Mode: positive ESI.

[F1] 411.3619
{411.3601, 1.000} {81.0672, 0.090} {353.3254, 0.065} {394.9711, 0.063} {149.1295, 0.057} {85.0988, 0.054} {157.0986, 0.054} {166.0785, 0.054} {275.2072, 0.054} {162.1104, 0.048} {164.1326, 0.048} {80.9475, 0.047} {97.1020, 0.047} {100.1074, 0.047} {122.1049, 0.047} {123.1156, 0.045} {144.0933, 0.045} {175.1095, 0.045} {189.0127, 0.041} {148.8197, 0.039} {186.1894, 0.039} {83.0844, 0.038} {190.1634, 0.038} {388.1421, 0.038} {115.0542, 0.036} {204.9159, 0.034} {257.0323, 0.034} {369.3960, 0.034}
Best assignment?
Tentative composition C29H47O+. A better scan would help confirm this. Retention 580 s.

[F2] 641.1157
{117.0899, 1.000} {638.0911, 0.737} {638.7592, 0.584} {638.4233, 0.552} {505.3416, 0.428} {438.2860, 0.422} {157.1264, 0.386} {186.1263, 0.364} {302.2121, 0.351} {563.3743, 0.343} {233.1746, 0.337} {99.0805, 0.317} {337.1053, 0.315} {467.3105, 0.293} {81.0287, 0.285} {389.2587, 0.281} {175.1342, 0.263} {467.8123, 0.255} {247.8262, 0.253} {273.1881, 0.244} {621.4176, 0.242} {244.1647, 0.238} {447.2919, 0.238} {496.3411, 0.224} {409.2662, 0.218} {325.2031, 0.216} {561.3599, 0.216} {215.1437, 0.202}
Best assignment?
Tentative composition C30H25O16+. A better scan would help confirm this. Some main peaks are unassigned, so the spectrum may be mixed. Retention 584 s.

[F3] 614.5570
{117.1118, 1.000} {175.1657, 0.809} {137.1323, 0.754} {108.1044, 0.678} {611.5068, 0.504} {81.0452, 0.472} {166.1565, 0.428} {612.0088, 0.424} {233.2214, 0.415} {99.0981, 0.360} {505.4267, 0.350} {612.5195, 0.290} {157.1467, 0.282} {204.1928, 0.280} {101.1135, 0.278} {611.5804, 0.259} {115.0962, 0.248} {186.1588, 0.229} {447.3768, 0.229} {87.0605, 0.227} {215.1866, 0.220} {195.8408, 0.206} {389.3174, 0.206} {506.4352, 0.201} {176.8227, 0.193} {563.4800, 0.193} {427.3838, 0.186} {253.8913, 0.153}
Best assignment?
Fragments with one fitting formula: 166.1565 C11H20N+, 117.1118 C4H13N4+, 115.0962 C4H11N4+. Retention 573 s.

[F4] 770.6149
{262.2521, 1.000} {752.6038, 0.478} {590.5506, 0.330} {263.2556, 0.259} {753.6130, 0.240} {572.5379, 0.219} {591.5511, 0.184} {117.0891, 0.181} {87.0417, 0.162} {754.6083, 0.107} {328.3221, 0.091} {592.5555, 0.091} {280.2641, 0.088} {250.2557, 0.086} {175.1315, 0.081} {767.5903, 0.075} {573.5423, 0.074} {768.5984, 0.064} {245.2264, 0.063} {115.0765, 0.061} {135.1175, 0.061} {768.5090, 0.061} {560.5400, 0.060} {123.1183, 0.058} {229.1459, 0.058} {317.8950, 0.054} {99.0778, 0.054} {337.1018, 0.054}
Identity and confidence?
Ion formula C44H84NO9+; adduct and structure open. Retention 580 s.

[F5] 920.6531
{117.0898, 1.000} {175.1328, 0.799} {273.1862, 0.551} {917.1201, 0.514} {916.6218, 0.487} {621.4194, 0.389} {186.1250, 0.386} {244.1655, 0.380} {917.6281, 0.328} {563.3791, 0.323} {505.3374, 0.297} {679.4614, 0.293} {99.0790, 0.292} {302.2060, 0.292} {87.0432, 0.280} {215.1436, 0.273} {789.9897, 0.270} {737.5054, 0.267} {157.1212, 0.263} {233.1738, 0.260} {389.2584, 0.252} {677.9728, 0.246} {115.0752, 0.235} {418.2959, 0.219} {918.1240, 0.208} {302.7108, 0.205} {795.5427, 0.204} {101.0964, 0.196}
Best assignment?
Fragments with one fitting formula: 157.1212 C9H17O2+, 87.0432 C4H7O2+. Retention 571 s.

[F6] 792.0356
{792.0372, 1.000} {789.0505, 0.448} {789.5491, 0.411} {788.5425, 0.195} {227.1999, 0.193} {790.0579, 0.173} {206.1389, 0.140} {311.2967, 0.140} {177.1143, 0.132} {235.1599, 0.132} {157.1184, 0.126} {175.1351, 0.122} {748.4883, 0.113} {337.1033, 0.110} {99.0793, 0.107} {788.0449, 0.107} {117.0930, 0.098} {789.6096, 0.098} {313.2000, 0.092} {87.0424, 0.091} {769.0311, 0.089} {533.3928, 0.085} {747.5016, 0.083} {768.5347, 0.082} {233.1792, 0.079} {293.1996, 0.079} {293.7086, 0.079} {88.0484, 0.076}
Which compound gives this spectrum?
Fragments with one fitting formula: 87.0424 C4H7O2+. Retention 568 s.

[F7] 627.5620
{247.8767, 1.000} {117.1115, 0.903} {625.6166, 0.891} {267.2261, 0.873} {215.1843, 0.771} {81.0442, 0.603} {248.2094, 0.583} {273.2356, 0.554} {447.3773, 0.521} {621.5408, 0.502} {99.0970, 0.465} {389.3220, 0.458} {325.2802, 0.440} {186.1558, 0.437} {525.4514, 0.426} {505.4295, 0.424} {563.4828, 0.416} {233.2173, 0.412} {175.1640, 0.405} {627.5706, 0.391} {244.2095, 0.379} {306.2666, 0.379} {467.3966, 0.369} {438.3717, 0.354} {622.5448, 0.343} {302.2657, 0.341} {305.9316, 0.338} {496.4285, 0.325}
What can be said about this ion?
Fragments with one fitting formula: 117.1115 C4H13N4+, 81.0442 C4H5N2+. Retention 573 s.

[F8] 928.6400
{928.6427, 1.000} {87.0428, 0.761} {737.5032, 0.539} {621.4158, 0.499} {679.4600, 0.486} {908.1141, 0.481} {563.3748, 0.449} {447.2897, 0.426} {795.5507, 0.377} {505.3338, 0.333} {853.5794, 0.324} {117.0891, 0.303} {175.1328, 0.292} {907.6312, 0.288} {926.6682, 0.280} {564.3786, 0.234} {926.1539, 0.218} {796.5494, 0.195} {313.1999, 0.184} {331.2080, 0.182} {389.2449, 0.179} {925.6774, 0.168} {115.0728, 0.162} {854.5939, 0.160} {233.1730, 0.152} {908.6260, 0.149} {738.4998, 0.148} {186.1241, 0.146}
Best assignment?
Mass differences fit HF to 908.6260. Fragments with one fitting formula: 87.0428 C4H7O2+. Retention 581 s.

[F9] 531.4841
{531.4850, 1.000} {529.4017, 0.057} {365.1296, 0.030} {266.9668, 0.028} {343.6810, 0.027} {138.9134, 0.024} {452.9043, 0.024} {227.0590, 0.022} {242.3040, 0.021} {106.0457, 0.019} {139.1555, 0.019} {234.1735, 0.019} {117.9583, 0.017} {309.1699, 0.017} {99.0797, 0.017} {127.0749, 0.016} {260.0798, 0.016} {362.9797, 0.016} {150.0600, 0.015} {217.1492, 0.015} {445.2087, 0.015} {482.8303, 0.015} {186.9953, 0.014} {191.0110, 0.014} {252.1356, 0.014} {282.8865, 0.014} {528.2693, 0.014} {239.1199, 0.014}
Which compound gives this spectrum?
Fragments with one fitting formula: 127.0749 C7H11O2+, 99.0797 C6H11O+. Retention 582 s.

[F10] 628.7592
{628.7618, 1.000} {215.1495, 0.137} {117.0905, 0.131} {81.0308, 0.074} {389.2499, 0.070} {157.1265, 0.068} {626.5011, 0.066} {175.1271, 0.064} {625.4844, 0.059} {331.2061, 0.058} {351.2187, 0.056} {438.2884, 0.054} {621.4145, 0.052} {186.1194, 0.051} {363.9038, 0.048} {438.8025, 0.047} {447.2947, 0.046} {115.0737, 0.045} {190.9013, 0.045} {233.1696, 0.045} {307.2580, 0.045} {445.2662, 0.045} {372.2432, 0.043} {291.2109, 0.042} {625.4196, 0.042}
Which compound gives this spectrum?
Likely inorganic or metal-containing ion. A better scan would help confirm this. Retention 569 s.

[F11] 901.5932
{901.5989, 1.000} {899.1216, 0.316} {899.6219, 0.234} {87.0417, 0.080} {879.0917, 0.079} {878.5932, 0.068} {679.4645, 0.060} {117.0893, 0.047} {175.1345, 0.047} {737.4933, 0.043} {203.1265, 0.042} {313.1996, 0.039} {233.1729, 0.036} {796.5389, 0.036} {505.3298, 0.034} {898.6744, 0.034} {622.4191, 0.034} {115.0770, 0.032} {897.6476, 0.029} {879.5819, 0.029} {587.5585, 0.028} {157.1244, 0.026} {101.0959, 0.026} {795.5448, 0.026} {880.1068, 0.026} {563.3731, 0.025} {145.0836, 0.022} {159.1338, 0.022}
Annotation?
Fragments with one fitting formula: 101.0959 C6H13O+. Retention 570 s.

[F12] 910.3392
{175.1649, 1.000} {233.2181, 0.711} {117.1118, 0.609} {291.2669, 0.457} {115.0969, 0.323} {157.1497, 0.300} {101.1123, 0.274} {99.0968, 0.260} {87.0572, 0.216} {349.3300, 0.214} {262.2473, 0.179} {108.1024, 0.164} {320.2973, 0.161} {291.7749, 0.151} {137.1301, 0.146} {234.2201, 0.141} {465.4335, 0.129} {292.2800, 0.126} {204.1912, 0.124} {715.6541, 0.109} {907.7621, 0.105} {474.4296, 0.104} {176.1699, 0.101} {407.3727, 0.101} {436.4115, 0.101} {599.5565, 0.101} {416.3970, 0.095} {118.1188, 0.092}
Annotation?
Fragments with one fitting formula: 117.1118 C4H13N4+. Retention 573 s.

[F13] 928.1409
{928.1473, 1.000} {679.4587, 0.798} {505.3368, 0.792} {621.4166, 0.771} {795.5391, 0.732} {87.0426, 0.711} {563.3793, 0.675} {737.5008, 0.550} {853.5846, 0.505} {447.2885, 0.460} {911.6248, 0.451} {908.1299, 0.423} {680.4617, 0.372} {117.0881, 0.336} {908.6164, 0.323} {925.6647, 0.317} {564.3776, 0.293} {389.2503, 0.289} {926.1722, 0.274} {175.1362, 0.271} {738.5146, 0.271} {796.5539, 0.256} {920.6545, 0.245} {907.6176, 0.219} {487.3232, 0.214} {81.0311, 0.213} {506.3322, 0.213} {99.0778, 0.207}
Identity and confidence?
Mass differences fit HF to 908.1299. Fragments with one fitting formula: 87.0426 C4H7O2+. Retention 580 s.

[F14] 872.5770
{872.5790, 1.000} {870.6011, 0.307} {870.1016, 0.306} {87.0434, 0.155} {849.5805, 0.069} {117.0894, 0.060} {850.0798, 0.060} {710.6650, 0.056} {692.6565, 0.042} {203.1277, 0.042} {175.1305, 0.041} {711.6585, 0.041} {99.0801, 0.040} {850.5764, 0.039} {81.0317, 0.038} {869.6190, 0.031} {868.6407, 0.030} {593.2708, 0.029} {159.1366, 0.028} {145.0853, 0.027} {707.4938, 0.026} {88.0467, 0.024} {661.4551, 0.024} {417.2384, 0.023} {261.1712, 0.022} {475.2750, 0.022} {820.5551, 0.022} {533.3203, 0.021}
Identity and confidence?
Fragments with one fitting formula: 159.1366 C9H19O2+, 145.0853 C7H13O3+, 99.0801 C6H11O+, 87.0434 C4H7O2+. Retention 564 s.

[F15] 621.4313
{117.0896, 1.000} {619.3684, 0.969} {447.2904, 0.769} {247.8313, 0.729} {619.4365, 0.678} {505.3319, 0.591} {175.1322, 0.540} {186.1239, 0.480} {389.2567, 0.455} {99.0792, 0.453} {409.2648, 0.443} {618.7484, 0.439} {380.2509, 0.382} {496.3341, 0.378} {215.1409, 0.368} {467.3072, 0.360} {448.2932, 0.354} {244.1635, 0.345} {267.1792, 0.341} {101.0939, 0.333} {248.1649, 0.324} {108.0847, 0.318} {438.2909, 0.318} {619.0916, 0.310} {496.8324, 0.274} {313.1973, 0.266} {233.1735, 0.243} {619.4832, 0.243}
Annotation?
No confident match or formula. Retention 572 s.

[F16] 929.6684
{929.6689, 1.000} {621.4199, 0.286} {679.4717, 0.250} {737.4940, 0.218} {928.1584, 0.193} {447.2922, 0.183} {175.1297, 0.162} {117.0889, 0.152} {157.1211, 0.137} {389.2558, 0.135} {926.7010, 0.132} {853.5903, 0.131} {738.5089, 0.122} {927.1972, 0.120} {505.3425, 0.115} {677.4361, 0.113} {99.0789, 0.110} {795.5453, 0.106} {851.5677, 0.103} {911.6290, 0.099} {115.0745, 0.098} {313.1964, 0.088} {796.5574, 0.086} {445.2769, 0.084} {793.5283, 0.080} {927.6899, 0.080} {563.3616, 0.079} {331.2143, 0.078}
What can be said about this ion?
Fragments with one fitting formula: 157.1211 C9H17O2+, 115.0745 C6H11O2+. Retention 570 s.

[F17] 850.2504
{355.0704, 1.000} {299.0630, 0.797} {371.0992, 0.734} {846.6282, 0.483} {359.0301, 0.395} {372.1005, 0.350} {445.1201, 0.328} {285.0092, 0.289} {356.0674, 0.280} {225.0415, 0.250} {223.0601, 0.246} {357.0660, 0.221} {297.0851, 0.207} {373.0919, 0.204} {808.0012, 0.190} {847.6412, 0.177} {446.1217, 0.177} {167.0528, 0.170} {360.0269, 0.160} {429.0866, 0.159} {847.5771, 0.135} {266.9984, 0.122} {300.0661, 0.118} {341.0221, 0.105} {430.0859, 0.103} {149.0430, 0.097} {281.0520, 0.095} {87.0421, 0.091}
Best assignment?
Likely siloxane background ion. Retention 567 s.

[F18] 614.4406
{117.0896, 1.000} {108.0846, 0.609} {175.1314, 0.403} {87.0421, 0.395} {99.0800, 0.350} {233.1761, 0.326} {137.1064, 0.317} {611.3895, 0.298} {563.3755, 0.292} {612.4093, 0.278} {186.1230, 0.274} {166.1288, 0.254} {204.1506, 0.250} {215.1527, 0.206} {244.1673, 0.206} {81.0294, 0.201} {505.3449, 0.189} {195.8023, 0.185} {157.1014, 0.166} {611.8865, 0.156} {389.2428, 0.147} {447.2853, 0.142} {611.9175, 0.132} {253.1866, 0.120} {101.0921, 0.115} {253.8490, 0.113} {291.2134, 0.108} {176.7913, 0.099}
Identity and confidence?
Fragments with one fitting formula: 137.1064 C8H13N2+, 99.0800 C6H11O+. Retention 573 s.

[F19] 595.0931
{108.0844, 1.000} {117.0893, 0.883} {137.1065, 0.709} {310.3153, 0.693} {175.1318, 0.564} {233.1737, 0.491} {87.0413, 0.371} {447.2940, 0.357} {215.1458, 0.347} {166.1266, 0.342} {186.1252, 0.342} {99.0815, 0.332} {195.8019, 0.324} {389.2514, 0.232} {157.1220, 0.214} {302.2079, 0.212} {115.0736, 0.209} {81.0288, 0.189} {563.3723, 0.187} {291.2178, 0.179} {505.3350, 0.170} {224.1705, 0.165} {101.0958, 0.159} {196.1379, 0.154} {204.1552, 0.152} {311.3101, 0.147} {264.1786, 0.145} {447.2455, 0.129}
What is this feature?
Fragments with one fitting formula: 137.1065 C8H13N2+, 101.0958 C6H13O+. Retention 563 s.

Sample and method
Source: Homo sapiens
Acquired on: maXis
Preparation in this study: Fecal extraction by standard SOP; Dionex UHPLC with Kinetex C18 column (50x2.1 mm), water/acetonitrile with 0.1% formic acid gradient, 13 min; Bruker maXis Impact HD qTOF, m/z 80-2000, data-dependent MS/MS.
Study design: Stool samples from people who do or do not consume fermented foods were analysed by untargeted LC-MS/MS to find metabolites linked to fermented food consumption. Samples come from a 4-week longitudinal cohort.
This injection: material: feces
Title: Danone fermentation study
Keywords: fecal, fermentation, fermented foods
